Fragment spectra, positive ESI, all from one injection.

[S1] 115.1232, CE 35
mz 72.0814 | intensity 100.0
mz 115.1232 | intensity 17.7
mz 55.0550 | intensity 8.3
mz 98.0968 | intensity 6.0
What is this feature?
Likely formula C6H14N2 ([M+H]+, ion C6H15N2+). RT 8.1 min.
Peak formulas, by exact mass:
- m/z 55.0550 C4H7+
- m/z 72.0814 C4H10N+
- m/z 98.0968 C6H12N+
- m/z 115.1232 C6H15N2+ precursor
Ranked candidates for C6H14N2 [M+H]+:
- 2,4,5-trimethylimidazolidine, CC1NC(C)C(C)N1 (5%)
- 2-methyl-1,3-diazepane, CC1NCCCCN1 (4%)
- N'-ethenylbutane-1,4-diamine, C=CNCCCCN (4%)
- 2-(aziridin-1-yl)-2-methylpropan-1-amine, CC(C)(CN)N1CC1 (3%)
- none of these (84%)

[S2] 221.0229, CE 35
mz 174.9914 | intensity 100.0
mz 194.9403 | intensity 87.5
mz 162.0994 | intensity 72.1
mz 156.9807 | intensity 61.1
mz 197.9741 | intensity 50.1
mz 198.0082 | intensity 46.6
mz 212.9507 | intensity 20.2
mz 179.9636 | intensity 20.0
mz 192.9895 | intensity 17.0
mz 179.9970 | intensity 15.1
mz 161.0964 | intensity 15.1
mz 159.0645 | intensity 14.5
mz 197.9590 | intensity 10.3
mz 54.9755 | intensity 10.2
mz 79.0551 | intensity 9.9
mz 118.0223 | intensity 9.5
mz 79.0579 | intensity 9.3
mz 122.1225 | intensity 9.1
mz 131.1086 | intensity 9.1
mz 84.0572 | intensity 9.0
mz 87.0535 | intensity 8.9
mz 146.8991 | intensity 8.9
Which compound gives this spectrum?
Likely inorganic or metal-containing ion. A better scan would help confirm this. RT 8.3 min.

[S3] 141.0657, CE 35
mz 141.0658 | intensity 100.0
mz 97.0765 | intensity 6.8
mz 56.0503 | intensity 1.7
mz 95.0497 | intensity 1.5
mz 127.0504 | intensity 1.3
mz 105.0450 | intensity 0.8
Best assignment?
Likely formula C6H8N2O2 ([M+H]+, ion C6H9N2O2+). RT 7.9 min.
Peak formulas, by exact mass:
- m/z 56.0503 C3H6N+
- m/z 97.0765 C5H9N2+
- m/z 105.0450 C6H5N2+
- m/z 127.0504 C5H7N2O2+
- m/z 141.0658 C6H9N2O2+ precursor

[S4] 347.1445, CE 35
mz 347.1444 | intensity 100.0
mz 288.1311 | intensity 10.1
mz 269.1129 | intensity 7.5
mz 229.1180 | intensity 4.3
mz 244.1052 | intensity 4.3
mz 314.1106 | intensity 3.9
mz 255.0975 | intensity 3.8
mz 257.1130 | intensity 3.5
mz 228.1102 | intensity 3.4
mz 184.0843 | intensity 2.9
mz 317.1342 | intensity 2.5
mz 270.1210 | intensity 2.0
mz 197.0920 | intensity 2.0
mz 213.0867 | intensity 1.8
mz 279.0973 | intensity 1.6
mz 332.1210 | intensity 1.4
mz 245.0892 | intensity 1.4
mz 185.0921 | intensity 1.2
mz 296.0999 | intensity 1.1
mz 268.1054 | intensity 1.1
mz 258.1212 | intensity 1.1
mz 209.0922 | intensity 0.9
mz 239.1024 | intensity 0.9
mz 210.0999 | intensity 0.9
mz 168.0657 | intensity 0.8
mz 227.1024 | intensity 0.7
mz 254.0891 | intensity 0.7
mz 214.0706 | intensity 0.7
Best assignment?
Likely formula C14H22N2O8 ([M+H]+, ion C14H23N2O8+). Class: Carboxylic acids and derivatives. RT 8.4 min.
Peak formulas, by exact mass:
- m/z 168.0657 C8H10NO3+
- m/z 184.0843 C8H12N2O3+•
- m/z 185.0921 C8H13N2O3+
- m/z 197.0920 C9H13N2O3+
- m/z 209.0922 C10H13N2O3+
- m/z 213.0867 C9H13N2O4+
- m/z 214.0706 C9H12NO5+
- m/z 227.1024 C10H15N2O4+
- m/z 228.1102 C10H16N2O4+•
- m/z 229.1180 C10H17N2O4+
- m/z 239.1024 C11H15N2O4+
- m/z 244.1052 C10H16N2O5+•
- m/z 245.0892 C10H15NO6+•
- m/z 255.0975 C11H15N2O5+
- m/z 257.1130 C11H17N2O5+
- m/z 258.1212 C11H18N2O5+•
- m/z 268.1054 C12H16N2O5+•
- m/z 269.1129 C12H17N2O5+
- m/z 270.1210 C12H18N2O5+•
- m/z 279.0973 C13H15N2O5+
- m/z 314.1106 C13H18N2O7+•
- m/z 317.1342 C13H21N2O7+
- m/z 347.1444 C14H23N2O8+ precursor
Ranked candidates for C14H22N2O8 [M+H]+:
- Porphyra-334, COC1=C(NC(C(=O)O)C(C)O)CC(O)(CO)CC1=NCC(=O)O (12%)
- none of these (88%)

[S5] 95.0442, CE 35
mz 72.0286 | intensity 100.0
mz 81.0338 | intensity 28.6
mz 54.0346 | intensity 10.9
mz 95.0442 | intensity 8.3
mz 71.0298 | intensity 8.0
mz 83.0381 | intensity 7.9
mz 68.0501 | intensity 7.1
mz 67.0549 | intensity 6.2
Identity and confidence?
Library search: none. Formula: undetermined. The spectrum may be mixed. RT 8.0 min.

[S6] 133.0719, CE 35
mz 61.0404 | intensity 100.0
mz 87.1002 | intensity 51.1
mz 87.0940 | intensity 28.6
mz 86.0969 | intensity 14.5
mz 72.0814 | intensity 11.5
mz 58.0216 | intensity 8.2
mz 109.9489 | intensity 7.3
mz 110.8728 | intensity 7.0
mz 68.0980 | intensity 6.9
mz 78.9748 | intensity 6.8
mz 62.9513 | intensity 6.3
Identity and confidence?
Likely formula C3H8N4O2 ([M+H]+, ion C3H9N4O2+). RT 7.9 min.

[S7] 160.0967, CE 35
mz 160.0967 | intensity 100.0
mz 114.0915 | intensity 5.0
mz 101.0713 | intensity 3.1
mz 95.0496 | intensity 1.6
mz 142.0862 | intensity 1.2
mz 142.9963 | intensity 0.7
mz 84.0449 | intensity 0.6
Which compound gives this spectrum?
Likely formula C7H13NO3 ([M+H]+, ion C7H14NO3+). RT 8.3 min.
Peak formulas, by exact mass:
- m/z 84.0449 C4H6NO+
- m/z 95.0496 C6H7O+
- m/z 114.0915 C6H12NO+
- m/z 142.0862 C7H12NO2+
- m/z 160.0967 C7H14NO3+ precursor

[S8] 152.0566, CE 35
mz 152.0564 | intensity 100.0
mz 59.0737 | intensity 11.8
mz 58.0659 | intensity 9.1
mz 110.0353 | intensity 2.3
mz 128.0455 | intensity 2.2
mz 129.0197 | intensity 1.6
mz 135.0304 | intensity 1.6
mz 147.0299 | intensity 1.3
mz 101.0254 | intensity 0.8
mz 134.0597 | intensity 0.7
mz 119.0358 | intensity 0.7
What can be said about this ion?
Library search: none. Formula: undetermined. Mass differences fit NH3 to 135.0304. Low-mass fragments fit 135.0304 C5H3N4O+, 119.0358 C5H3N4+, 110.0353 C4H4N3O+. RT 8.0 min.

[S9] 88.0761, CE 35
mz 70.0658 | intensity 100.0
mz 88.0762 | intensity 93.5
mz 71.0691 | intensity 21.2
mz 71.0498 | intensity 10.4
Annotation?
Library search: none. Formula: undetermined. Mass differences fit NH3 to 71.0498, H2O to 70.0658. RT 8.0 min.

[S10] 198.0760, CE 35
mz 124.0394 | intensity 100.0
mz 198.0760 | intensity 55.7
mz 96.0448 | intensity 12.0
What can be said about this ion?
Likely formula C9H11NO4 ([M+H]+, ion C9H12NO4+). RT 8.3 min.
Peak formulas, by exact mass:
- m/z 96.0448 C5H6NO+
- m/z 124.0394 C6H6NO2+
- m/z 198.0760 C9H12NO4+ precursor
Ranked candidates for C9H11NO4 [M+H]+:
- 2,3-dihydroxypropyl pyridine-2-carboxylate, O=C(OCC(O)CO)c1ccccn1 (40%)
- none of these (60%)

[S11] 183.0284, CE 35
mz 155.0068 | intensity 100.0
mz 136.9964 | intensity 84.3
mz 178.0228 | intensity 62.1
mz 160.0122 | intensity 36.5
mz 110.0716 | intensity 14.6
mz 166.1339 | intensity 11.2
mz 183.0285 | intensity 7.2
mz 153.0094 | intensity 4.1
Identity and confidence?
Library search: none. Formula: undetermined. RT 8.6 min.

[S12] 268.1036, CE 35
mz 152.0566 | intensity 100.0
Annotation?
[M+H]+ of C10H13N5O4; best candidate, uncertain: 2'-Deoxyguanosine, N=c1nc(O)c2ncn(C3CC(O)C(CO)O3)c2[nH]1. Class: Purine nucleosides. RT 8.0 min.
Peak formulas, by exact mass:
- m/z 152.0566 C5H6N5O+
Ranked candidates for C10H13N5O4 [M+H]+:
- 2'-Deoxyguanosine, N=c1nc(O)c2ncn(C3CC(O)C(CO)O3)c2[nH]1 (57%)
- none of these (43%)

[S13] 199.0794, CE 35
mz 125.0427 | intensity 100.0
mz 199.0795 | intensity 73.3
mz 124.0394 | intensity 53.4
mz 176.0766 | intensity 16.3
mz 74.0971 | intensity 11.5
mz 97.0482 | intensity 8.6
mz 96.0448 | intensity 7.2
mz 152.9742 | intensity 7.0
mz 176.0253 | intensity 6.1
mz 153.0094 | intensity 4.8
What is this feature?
The ion is C9H12NO4+. What was isolated is the M+1 isotope of that ion. RT 8.1 min.

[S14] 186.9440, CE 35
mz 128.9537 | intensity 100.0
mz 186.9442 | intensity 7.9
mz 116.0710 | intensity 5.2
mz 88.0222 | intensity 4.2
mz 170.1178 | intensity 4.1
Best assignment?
Likely inorganic or metal-containing ion. RT 7.8 min.

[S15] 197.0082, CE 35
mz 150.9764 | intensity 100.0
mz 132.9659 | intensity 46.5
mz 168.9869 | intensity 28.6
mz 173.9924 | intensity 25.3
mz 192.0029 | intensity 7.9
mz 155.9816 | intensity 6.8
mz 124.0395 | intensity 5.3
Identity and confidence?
Likely inorganic or metal-containing ion. RT 8.5 min.

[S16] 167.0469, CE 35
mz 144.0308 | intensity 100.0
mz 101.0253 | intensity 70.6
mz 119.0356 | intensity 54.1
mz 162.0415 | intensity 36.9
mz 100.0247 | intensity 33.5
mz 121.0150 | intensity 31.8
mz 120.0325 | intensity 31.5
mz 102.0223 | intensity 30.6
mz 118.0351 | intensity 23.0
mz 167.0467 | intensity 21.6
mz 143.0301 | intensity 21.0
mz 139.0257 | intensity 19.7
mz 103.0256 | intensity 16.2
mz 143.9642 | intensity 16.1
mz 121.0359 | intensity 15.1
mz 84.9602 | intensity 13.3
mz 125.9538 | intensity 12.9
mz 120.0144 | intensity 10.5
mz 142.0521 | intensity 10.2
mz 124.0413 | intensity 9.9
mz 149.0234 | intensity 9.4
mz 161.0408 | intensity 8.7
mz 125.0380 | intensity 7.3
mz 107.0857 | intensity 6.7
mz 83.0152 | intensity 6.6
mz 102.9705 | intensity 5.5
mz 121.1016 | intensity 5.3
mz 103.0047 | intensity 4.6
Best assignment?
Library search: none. Formula: undetermined. The spectrum may be mixed. RT 8.6 min.

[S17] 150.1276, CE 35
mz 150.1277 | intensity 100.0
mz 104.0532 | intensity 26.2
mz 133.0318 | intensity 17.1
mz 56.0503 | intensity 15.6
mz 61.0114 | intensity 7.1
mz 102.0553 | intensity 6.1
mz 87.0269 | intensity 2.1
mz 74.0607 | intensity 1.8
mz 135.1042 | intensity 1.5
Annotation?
Tentative composition C10H16N+. RT 8.2 min.

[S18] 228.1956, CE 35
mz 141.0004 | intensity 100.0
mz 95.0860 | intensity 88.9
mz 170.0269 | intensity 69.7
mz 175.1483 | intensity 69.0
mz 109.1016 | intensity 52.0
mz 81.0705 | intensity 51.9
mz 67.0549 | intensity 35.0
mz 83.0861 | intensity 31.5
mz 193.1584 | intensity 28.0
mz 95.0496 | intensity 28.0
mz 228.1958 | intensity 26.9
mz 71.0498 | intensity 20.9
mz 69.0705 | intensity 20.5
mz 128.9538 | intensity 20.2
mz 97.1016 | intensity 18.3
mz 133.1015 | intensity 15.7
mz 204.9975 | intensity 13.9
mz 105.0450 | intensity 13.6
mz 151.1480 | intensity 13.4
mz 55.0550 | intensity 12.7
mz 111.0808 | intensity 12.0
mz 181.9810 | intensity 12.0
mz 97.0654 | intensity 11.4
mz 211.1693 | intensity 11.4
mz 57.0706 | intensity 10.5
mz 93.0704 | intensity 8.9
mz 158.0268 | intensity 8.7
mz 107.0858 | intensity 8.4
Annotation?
The ion is C13H26NO2+. RT 8.1 min.
Peak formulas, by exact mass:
- m/z 55.0550 C4H7+
- m/z 57.0706 C4H9+
- m/z 67.0549 C5H7+
- m/z 69.0705 C5H9+
- m/z 71.0498 C4H7O+
- m/z 81.0705 C6H9+
- m/z 83.0861 C6H11+
- m/z 93.0704 C7H9+
- m/z 95.0496 C6H7O+
- m/z 95.0860 C7H11+
- m/z 97.0654 C6H9O+
- m/z 97.1016 C7H13+
- m/z 107.0858 C8H11+
- m/z 109.1016 C8H13+
- m/z 111.0808 C7H11O+
- m/z 133.1015 C10H13+
- m/z 151.1480 C11H19+
- m/z 175.1483 C13H19+
- m/z 193.1584 C13H21O+
- m/z 211.1693 C13H23O2+
- m/z 228.1958 C13H26NO2+ precursor

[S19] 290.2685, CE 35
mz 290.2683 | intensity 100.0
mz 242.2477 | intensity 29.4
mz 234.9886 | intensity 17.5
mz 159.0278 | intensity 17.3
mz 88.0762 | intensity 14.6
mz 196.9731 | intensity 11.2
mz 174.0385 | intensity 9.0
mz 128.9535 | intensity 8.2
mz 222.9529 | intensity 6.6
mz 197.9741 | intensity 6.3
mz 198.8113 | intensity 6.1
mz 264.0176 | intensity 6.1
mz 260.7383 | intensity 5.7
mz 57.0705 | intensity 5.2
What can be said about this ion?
Tentative composition C16H36NO3+. RT 8.3 min.

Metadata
Instrument: Q Exactive
Study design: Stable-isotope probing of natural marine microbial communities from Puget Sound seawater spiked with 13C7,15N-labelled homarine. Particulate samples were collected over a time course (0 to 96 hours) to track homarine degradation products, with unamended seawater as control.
Method: HILIC positive mode DDA
Run type: pooled QC
Run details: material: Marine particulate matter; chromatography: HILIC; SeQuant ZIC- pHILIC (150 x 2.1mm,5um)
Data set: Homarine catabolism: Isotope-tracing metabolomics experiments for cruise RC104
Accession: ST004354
